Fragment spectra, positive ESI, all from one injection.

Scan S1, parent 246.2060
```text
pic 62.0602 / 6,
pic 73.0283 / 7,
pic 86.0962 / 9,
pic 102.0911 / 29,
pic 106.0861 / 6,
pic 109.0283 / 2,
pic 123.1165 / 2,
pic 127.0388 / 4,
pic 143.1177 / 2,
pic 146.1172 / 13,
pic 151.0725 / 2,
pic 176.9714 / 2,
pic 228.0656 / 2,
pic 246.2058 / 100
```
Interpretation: Tentative composition C13H28NO3+. Retention 28 s.
Candidates for C13H27NO3 [M+H]+, with the chance of each: CC1(C)CC(O)CC(C)(C)N1CCOCCO (in silico): 0.07 | CC(C)(O)CON1C(C)(C)CC(O)CC1(C)C: 0.04 | none of these: 0.89
Assigned peaks: 62.0602 C2H8NO+ | 73.0283 C3H5O2+ | 86.0962 C5H12N+ | 102.0911 C5H12NO+ | 106.0861 C4H12NO2+ | 123.1165 C9H15+ | 146.1172 C7H16NO2+ | 246.2058 C13H28NO3+ (precursor)

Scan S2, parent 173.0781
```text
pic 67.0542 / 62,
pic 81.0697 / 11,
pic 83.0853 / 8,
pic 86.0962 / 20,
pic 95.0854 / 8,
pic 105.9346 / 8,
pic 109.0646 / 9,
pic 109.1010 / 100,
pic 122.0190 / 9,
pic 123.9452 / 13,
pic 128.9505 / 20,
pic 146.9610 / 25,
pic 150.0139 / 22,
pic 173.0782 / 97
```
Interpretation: No annotation. Retention 29 s.

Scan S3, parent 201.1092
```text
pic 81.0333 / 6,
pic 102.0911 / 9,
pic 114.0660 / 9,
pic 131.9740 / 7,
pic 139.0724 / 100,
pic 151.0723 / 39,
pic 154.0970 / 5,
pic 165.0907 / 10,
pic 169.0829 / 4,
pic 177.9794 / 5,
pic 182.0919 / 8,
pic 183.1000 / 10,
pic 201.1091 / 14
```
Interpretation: C6H13N6O2+; most likely C6H12N6O2 as [M+H]+. No structure assigned. Retention 25 s.
Candidates for C6H12N6O2 [M+H]+, with the chance of each: COCNc1nc(N)nc(NCO)n1: 0.24 | none of these: 0.76
Assigned peaks: 114.0660 C4H8N3O+ (C2H5N3O lost) | 201.1091 C6H13N6O2+ (precursor)

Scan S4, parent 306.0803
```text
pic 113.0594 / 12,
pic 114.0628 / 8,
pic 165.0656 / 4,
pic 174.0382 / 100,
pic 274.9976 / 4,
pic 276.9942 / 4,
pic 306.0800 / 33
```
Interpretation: Likely Guanosine, Nc1nc2c(ncn2C2OC(CO)C(O)C2O)c(=O)[nH]1 or a close isomer (C10H13N5O5, [M+Na]+). Likely class: Purine nucleosides. Retention 26 s.
Candidates for C10H13N5O5 [M+Na]+, with the chance of each: Guanosine, Nc1nc2c(ncn2C2OC(CO)C(O)C2O)c(=O)[nH]1: 0.38 | none of these: 0.62
Assigned peaks: 113.0594 C6H9O2+ | 165.0656 C8H9N2O2+ | 174.0382 C5H5N5NaO+ | 306.0800 C10H13N5NaO5+ (precursor)

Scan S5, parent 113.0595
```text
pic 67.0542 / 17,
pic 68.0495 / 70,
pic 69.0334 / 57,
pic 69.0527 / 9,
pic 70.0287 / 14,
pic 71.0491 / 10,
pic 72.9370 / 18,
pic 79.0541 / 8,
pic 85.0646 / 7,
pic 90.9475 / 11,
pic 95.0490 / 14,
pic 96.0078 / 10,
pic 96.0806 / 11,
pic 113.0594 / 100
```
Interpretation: Composition C6H9O2+; not identified further. Retention 30 s.

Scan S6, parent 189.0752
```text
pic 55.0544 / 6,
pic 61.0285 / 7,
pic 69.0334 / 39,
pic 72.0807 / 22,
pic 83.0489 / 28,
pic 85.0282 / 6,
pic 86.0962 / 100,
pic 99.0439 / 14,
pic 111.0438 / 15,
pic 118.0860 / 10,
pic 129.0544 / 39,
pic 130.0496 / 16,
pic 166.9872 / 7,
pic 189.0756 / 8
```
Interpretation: Precursor loses C2H4O2 to 129.0544. Low-mass fragments fit 130.0496 C5H8NO3+, 129.0544 C6H9O3+, 111.0438 C6H7O2+, 99.0439 C5H7O2+, 85.0282 C4H5O2+, 83.0489 C5H7O+, 69.0334 C4H5O+, 61.0285 C2H5O2+, 55.0544 C4H7+. Retention 23 s.

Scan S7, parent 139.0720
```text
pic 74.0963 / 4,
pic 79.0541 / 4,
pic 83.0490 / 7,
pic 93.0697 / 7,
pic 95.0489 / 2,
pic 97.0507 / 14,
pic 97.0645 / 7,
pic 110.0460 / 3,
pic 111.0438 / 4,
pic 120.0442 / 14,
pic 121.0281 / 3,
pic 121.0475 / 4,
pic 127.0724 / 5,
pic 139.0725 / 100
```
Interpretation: Composition C4H7N6+; not identified further. A better scan would help confirm this. Retention 27 s.

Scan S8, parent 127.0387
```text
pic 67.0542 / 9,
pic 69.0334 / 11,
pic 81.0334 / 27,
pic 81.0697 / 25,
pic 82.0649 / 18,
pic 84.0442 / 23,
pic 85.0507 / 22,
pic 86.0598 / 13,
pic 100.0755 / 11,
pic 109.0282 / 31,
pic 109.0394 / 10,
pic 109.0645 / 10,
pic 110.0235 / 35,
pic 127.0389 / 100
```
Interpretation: Composition C6H7O3+; not identified further. Retention 28 s.

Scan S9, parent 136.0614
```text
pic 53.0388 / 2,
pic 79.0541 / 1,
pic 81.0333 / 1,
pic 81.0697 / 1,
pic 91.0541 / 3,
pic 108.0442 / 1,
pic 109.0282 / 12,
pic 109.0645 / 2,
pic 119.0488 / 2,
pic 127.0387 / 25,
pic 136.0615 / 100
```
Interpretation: Tentative composition C5H6N5+. Retention 27 s.

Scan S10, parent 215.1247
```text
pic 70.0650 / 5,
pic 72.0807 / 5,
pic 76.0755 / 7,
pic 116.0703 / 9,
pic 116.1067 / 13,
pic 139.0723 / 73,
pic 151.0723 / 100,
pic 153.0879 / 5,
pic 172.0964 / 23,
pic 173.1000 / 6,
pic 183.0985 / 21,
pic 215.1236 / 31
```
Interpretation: [M+H]+ of C7H14N6O2; best candidate, uncertain: 2-N,4-N-bis(methoxymethyl)-1,3,5-triazine-2,4,6-triamine, COCNc1nc(N)nc(NCOC)n1. Likely class: Triazines. Retention 24 s.
Candidates for C7H14N6O2 [M+H]+, with the chance of each: 2-N,4-N-bis(methoxymethyl)-1,3,5-triazine-2,4,6-triamine, COCNc1nc(N)nc(NCOC)n1: 0.67 | 2-N,2-N-bis(methoxymethyl)-1,3,5-triazine-2,4,6-triamine, COCN(COC)c1nc(N)nc(N)n1: 0.10 | none of these: 0.23
Assigned peaks: 70.0650 C4H8N+ | 72.0807 C4H10N+ | 76.0755 C3H10NO+ | 183.0985 C6H11N6O+ (CH4O lost) | 215.1236 C7H15N6O2+ (precursor)

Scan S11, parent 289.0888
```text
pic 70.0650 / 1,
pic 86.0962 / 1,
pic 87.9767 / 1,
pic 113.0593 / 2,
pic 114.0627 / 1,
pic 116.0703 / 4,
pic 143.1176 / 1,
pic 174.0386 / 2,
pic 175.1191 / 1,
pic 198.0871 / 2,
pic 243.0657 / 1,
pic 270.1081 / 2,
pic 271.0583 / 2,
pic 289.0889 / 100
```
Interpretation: Low-mass fragments fit 116.0703 C5H10NO2+, 113.0593 C6H9O2+, 86.0962 C5H12N+, 70.0650 C4H8N+. Commonly read as 86.0962 (leucine or isoleucine immonium), 70.0650 (proline immonium), though other structures fit. Retention 25 s.

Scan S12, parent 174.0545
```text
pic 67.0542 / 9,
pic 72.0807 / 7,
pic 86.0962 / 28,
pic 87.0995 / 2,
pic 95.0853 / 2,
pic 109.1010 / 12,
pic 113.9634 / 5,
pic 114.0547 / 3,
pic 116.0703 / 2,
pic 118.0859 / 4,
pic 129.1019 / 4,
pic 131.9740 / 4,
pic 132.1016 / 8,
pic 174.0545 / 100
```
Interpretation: Tentative composition C10H8NO2+. A better scan would help confirm this. Retention 24 s.

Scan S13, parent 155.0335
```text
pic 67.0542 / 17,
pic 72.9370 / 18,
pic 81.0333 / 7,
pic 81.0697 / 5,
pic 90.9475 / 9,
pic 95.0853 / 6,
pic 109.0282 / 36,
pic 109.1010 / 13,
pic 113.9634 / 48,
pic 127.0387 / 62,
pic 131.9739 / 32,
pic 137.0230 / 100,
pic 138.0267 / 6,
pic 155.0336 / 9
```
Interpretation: C7H7O4+; most likely C7H6O4 as [M+H]+. No structure assigned. Retention 23 s.
Assigned peaks: 67.0542 C5H7+ (C2O4 lost) | 81.0333 C5H5O+ (C2H2O3 lost) | 109.0282 C6H5O2+ (CH2O2 lost) | 127.0387 C6H7O3+ (CO lost) | 137.0230 C7H5O3+ (H2O lost) | 155.0336 C7H7O4+ (precursor)

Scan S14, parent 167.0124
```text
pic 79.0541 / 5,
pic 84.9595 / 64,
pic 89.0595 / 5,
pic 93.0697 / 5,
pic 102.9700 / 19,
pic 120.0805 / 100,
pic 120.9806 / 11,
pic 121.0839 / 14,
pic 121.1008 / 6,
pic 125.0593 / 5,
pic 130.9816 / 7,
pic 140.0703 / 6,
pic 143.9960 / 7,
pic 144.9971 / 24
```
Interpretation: Probably not a sample metabolite as such: calcium adduct ion, CaC5H7N2O2+. A better scan would help confirm this. Retention 27 s.

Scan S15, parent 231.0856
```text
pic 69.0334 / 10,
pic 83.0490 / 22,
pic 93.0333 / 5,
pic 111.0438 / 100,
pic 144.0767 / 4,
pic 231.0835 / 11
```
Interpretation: C10H15O6+; most likely C10H14O6 as [M+H]+. No structure assigned. Retention 24 s.
Candidates for C10H14O6 [M+H]+, with the chance of each: CC(=O)OC1COC2C(OC(C)=O)COC12: 0.26 | CC(=O)OCC1OC(O)C=CC1OC(C)=O: 0.07 | CC(=O)OC1CC2OCC(O2)C1OC(C)=O: 0.07 | CC(=O)OC1CC(OC(C)=O)C2OCC1O2: 0.06 | CC(=O)OC1COC2COC1C2OC(C)=O: 0.03 | none of these: 0.51
Assigned peaks: 69.0334 C4H5O+ | 83.0490 C5H7O+ | 93.0333 C6H5O+ | 111.0438 C6H7O2+ | 231.0835 C10H15O6+ (precursor)

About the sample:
Source: Alternaria
MS platform: Q Exactive
Study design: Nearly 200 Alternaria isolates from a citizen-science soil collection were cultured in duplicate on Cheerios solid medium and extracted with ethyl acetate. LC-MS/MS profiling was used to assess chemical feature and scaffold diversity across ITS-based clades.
Sample metadata: material: fungal culture extract; time: 3 weeks; method: C18 reverse phase, positive ESI, Q Exactive; extract: ethyl acetate
Study: Chemical and Genetic Fungal Diversity
Keywords: LCMS, ALTERNARIA
